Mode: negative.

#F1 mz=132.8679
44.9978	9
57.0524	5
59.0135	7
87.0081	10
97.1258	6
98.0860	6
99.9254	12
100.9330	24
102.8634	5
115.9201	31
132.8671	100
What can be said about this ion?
No annotation. RT 7 s. CE 35.

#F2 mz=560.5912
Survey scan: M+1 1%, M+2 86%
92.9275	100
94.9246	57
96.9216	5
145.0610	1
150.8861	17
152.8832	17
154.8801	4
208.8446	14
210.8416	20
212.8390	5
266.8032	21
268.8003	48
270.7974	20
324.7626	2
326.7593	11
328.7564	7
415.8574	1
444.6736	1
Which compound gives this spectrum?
Reads as inorganic or metal-containing ion. Estimated probability 0.80. RT 63 s. CE 35.

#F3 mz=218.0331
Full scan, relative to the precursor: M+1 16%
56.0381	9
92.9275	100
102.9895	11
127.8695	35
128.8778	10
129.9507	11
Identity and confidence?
Reads as inorganic or metal-containing ion. Estimated probability 0.65. RT 66 s. CE 35.

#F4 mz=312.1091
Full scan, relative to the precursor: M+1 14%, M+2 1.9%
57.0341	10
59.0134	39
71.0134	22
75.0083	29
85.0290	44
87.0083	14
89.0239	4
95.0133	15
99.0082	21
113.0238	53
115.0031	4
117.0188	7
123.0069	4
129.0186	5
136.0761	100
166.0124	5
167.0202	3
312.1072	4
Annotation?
Tentatively CN(C)c1ccc(OC2OC(C(=O)O)C(O)C(O)C2O)cc1 or a related isomer (C14H19NO7, [M-H]-). Class: Organooxygen compounds. Estimated probability 0.50. RT 87 s. CE 35.
Peak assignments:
- 312.1072 = C14H18NO7- (precursor)
- 136.0761 = C8H10NO-
- 129.0186 = C5H5O4-
- 117.0188 = C4H5O4-
- 115.0031 = C4H3O4-
- 113.0238 = C5H5O3-
- 99.0082 = C4H3O3-
- 95.0133 = C5H3O2-
- 87.0083 = C3H3O3-
- 85.0290 = C4H5O2-
- 75.0083 = C2H3O3-
- 71.0134 = C3H3O2-
- 59.0134 = C2H3O2-
- 57.0341 = C3H5O-

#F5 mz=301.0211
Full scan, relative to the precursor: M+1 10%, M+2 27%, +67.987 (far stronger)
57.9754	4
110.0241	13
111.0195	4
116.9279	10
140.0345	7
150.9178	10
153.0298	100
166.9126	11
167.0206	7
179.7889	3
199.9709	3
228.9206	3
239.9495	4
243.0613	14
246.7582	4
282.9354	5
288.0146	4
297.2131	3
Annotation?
Not annotated. RT 87 s. CE 35.

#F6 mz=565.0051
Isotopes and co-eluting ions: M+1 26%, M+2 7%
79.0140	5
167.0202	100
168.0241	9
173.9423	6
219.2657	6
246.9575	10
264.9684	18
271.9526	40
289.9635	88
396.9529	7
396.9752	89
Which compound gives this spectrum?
Reads as inorganic or metal-containing ion. Estimated probability 0.80. RT 90 s. CE 35.

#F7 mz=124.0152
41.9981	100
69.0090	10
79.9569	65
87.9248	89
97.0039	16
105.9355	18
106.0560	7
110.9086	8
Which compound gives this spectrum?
Tentative composition C4H2N3O2-. Possibly formed in the source. The spectrum may be mixed. RT 90 s. CE 35.

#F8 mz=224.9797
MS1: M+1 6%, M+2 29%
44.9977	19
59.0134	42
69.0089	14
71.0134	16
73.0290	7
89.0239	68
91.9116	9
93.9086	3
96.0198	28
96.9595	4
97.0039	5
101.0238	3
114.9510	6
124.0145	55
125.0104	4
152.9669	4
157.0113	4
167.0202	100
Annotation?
Not annotated. RT 91 s. CE 35.

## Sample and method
Organism: Homo sapiens
Instrument: Thermo Orbitrap Fusion Lumos Tribrid
Clinical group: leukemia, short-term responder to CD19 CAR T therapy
Method: reversed-phase negative
Treatment: CD19 CAR T cell therapy
Time: day 28 after CAR T infusion
Material: bone marrow serum
Sample metadata: outcome: Short term responders
Project: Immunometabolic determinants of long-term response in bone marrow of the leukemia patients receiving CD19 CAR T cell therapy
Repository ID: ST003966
